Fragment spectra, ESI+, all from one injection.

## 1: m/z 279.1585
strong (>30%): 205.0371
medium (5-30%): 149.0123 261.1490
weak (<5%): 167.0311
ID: The ion is C16H23O4+. A better scan would help confirm this. Much of the strong signal is not assigned to this ion. RT 0.3 min.

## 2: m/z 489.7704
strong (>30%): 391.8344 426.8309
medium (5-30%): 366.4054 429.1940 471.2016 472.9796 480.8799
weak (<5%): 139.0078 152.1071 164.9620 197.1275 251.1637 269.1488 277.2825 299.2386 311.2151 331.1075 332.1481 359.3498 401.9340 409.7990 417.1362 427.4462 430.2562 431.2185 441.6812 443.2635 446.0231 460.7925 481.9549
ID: Reads as inorganic or metal-containing ion. A better scan would help confirm this. Confidence 0.78. RT 0.4 min.

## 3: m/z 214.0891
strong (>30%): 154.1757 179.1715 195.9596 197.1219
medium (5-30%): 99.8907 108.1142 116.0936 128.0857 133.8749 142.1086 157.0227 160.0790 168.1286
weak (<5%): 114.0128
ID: Tentative composition C10H16NO2S+. A better scan would help confirm this. Much of the strong signal is not assigned to this ion. RT 0.4 min.

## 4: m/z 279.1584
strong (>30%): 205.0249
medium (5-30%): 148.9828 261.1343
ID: Tentative composition C16H23O4+. A better scan would help confirm this. Much of the strong signal is not assigned to this ion. RT 0.7 min.

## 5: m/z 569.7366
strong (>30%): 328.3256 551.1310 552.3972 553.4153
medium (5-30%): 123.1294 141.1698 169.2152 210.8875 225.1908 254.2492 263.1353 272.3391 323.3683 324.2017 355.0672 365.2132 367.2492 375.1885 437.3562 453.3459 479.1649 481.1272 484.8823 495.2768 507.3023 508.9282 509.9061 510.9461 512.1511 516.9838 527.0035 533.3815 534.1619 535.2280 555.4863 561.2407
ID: Reads as inorganic or metal-containing ion. A better scan would help confirm this. Confidence 0.76. RT 0.7 min.

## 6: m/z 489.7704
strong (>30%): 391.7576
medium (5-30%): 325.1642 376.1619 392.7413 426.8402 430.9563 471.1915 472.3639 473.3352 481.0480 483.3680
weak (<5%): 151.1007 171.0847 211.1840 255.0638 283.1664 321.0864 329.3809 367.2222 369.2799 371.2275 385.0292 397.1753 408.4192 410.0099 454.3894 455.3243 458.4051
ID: Reads as inorganic or metal-containing ion. A better scan would help confirm this. Confidence 0.78. RT 0.7 min.

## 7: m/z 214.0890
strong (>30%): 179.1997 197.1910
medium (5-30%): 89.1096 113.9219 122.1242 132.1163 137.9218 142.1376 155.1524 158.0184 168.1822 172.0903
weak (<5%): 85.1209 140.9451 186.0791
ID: Tentative composition C10H16NO2S+. A better scan would help confirm this. Much of the strong signal is not assigned to this ion. RT 1.0 min.

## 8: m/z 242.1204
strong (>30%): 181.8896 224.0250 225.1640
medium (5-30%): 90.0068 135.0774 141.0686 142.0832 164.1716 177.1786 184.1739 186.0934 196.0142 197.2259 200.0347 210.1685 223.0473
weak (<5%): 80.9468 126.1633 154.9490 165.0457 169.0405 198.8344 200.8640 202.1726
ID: Tentative composition C12H20NO2S+. A better scan would help confirm this. Much of the strong signal is not assigned to this ion. RT 1.2 min.

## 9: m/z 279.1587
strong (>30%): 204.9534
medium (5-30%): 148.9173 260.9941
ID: Tentative composition C16H23O4+. A better scan would help confirm this. Much of the strong signal is not assigned to this ion. RT 1.3 min.

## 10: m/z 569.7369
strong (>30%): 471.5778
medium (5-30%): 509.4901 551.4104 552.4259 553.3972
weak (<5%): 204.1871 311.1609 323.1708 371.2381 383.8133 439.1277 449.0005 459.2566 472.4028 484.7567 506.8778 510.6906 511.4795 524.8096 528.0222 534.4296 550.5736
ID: Reads as inorganic or metal-containing ion. A better scan would help confirm this. Confidence 0.77. RT 1.3 min.

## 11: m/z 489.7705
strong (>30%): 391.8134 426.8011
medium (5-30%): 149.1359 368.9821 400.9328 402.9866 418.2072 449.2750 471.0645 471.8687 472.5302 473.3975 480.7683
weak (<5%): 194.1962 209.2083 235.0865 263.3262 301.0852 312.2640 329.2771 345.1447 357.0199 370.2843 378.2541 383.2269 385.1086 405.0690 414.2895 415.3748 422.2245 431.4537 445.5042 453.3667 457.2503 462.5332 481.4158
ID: Reads as inorganic or metal-containing ion. A better scan would help confirm this. Confidence 0.78. RT 1.3 min.

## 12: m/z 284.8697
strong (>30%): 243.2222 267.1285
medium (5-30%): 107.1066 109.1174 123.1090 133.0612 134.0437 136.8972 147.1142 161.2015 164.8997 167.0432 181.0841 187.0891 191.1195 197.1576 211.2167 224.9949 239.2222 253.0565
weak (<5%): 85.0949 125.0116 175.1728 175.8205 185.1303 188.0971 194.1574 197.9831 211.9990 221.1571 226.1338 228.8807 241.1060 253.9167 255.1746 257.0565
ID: Reads as inorganic or metal-containing ion. A better scan would help confirm this. Confidence 0.78. RT 1.3 min.

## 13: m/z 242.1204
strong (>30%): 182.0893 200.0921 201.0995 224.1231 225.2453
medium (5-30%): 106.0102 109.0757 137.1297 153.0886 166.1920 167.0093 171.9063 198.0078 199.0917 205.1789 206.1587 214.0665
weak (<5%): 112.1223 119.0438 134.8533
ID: Tentative composition C12H20NO2S+. A better scan would help confirm this. Much of the strong signal is not assigned to this ion. RT 1.6 min.

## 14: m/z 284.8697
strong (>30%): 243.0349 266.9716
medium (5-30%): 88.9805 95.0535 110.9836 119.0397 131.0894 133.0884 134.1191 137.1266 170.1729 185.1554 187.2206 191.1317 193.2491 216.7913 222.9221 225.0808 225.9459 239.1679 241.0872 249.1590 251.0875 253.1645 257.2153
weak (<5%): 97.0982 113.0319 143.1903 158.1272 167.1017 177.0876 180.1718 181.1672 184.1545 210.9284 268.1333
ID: Reads as inorganic or metal-containing ion. A better scan would help confirm this. Confidence 0.78. RT 1.7 min.

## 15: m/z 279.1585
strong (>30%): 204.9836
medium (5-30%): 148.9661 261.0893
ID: The ion is C16H23O4+. A better scan would help confirm this. Much of the strong signal is not assigned to this ion. RT 1.9 min.

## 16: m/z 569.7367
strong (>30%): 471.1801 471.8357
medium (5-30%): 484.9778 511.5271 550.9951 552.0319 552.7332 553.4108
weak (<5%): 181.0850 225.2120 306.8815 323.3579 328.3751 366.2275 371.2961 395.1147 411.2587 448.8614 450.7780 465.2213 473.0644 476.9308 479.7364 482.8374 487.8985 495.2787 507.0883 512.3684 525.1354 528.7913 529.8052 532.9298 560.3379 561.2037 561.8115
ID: Reads as inorganic or metal-containing ion. A better scan would help confirm this. Confidence 0.77. RT 1.9 min.

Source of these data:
Organism or sample type: Homo sapiens
Acquired on: LTQ Velos ETD
Material: blood plasma
Clinical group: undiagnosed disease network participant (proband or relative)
Method: LC-MS/MS lipidomics positive mode
Project: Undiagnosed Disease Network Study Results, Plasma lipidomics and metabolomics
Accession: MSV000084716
